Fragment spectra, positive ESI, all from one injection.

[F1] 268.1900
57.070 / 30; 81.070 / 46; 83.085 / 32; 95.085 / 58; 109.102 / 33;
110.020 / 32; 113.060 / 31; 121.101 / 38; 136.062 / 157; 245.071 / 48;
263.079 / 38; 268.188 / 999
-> By mass alone: 121.101 C9H13+, 109.102 C8H13+, 95.085 C7H11+, 83.085 C6H11+, 81.070 C6H9+, 57.070 C4H9+. Observed at 2.0 min.

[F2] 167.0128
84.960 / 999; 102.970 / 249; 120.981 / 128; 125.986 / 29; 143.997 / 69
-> Reads as inorganic or metal-containing ion. Observed at 2.0 min.

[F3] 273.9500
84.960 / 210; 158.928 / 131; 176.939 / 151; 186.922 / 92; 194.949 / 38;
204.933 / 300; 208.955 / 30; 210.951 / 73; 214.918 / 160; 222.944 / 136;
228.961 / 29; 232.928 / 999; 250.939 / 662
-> Reads as inorganic or metal-containing ion. Observed at 2.0 min.

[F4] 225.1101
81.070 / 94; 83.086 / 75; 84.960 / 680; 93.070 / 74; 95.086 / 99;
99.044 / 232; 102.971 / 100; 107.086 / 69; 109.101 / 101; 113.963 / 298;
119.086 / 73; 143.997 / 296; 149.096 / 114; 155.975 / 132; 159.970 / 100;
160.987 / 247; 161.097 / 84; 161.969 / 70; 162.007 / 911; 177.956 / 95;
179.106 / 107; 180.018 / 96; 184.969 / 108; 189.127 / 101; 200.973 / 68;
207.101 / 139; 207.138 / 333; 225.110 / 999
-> Tentative composition C10H18NaO4+. This spectrum alone may not be enough to confirm it. Much of the strong signal is not assigned to this ion. Observed at 2.0 min.

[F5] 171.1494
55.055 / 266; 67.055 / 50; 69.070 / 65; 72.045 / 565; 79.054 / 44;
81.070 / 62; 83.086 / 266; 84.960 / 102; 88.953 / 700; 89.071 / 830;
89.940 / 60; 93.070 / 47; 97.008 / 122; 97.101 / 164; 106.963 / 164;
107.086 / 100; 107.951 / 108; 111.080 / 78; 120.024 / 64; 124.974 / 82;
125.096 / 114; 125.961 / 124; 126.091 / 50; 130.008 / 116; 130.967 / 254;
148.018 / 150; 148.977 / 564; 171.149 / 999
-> C9H19N2O+; most likely C9H18N2O as [M+H]+. No structure assigned. Observed at 2.0 min.

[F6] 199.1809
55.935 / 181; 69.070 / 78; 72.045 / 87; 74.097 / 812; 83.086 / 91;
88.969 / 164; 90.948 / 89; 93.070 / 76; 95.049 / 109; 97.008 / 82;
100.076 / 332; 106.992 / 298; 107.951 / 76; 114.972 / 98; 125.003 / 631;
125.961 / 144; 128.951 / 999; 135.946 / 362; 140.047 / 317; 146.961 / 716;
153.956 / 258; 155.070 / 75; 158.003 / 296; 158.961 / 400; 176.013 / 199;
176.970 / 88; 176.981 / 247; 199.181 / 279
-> Tentative composition C11H23N2O+. A better scan would help confirm this. Much of the strong signal is not assigned to this ion. Observed at 2.0 min.

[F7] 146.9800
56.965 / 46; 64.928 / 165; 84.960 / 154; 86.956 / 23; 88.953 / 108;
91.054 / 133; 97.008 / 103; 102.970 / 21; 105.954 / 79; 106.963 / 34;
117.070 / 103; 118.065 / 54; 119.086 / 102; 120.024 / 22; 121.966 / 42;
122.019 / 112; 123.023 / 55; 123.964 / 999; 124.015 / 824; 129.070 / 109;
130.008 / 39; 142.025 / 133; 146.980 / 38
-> No confident match or formula. Observed at 2.1 min.

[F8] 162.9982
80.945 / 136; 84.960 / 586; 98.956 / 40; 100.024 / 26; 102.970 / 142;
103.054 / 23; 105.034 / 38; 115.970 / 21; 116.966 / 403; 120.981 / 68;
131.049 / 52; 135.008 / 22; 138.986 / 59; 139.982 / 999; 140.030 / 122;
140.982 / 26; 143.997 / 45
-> Reads as inorganic or metal-containing ion. A better scan would help confirm this. Observed at 2.1 min.

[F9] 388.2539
57.071 / 64 C4H9+; 81.070 / 48 C6H9+; 89.060 / 999 C4H9O2+ from *CCOCCO; 95.086 / 52 C7H11+; 109.101 / 54 C8H13+;
133.086 / 562 C6H13O3+ from *CCOCCOCCO; 135.117 / 70 C10H15+; 140.068 / 60; 177.113 / 200 C8H17O4+ from *CCOCCOCCOCCO; 369.351 / 82;
371.228 / 120 C16H35O9+ (NH3 lost)
-> Likely Octaethylene glycol, OCCOCCOCCOCCOCCOCCOCCOCCO (C16H34O9, [M+NH4]+). Observed at 2.1 min.
Candidates for C16H34O9 [M+NH4]+, with the chance of each: Octaethylene glycol, OCCOCCOCCOCCOCCOCCOCCOCCO 80%; not listed 20%

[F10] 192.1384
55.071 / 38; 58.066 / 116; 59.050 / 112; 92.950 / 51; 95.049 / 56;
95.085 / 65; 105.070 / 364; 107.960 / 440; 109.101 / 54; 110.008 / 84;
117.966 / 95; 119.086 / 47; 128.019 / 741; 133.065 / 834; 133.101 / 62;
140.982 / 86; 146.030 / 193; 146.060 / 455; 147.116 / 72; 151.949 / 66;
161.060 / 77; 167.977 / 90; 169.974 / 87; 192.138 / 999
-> Tentative composition C12H18NO+. Observed at 2.1 min.

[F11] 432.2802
87.044 / 56 C4H7O2+; 89.060 / 999 C4H9O2+ from *CCOCCO; 131.071 / 24; 133.086 / 660 C6H13O3+ from *CCOCCOCCO; 177.112 / 170 C8H17O4+ from *CCOCCOCCOCCO;
221.138 / 25; 415.254 / 135 C18H39O10+ (NH3 lost)
-> Likely Nonaethylene glycol, OCCOCCOCCOCCOCCOCCOCCOCCOCCO (C18H38O10, [M+NH4]+). Observed at 2.1 min.
Candidates for C18H38O10 [M+NH4]+, with the chance of each: Nonaethylene glycol, OCCOCCOCCOCCOCCOCCOCCOCCOCCO 88%; not listed 12%

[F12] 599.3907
81.070 / 95 C6H9+; 84.081 / 437 C5H10N+; 85.065 / 25; 99.044 / 28; 102.092 / 90 C5H12NO+;
110.096 / 22; 115.039 / 69 C5H7O3+; 123.117 / 295 C9H15+; 128.107 / 71 C7H14NO+; 159.065 / 215 C7H11O4+;
162.076 / 24; 166.159 / 125 C11H20N+; 169.097 / 25; 184.170 / 860 C11H22NO+; 202.108 / 142 C9H16NO4+;
216.123 / 999 C10H18NO4+; 217.126 / 25; 227.140 / 73 C11H19N2O3+; 242.139 / 47 C12H20NO4+; 260.112 / 25;
285.181 / 89 C14H25N2O4+; 298.201 / 390 C16H28NO4+; 302.197 / 90 C15H28NO5+; 385.270 / 58 C20H37N2O5+; 459.272 / 20;
499.300 / 77 C25H43N2O8+; 599.391 / 473 precursor
-> Tentative composition C31H55N2O9+. Observed at 2.1 min.

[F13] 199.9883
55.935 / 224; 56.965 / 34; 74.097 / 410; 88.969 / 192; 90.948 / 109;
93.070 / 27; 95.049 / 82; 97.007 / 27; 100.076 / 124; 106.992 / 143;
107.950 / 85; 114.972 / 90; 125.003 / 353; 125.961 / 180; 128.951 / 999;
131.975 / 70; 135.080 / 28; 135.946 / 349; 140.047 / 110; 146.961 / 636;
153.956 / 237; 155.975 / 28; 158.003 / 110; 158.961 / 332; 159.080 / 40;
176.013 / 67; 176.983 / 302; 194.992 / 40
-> Probably not a sample metabolite as such: iron adduct ion, FeC5H8N2O3+. Observed at 2.1 min.

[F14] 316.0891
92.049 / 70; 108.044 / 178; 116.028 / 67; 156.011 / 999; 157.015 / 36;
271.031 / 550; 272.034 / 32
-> Mass differences fit C2H7N to 271.031. By mass alone: 92.049 C6H6N+. Observed at 2.2 min.

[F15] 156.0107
55.055 / 41; 56.965 / 292; 65.039 / 180 C5H5+ (CHNO2S lost); 67.055 / 98; 68.050 / 148 C4H6N+ (C2O2S lost);
69.070 / 72; 72.937 / 557; 74.097 / 55; 81.070 / 59; 84.960 / 123;
90.948 / 236; 92.049 / 572 C6H6N+ (O2S lost); 93.070 / 42; 95.085 / 130; 97.065 / 76;
97.991 / 81; 108.044 / 842 C6H6NO+ (OS lost); 108.959 / 69; 109.101 / 87; 110.060 / 316;
111.081 / 46; 113.964 / 999 C3NO2S+ (C3H6 lost); 114.965 / 43; 116.002 / 79; 131.974 / 523;
138.091 / 53; 139.075 / 46; 156.012 / 55 precursor
-> C6H6NO2S+; most likely C6H5NO2S as [M+H]+. No structure assigned. Observed at 2.2 min.

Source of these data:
MS platform: Q Exactive
Run type: blank
Method: C18 positive ESI, Q Exactive
Project: Amerindians UrbanizationGradient
Repository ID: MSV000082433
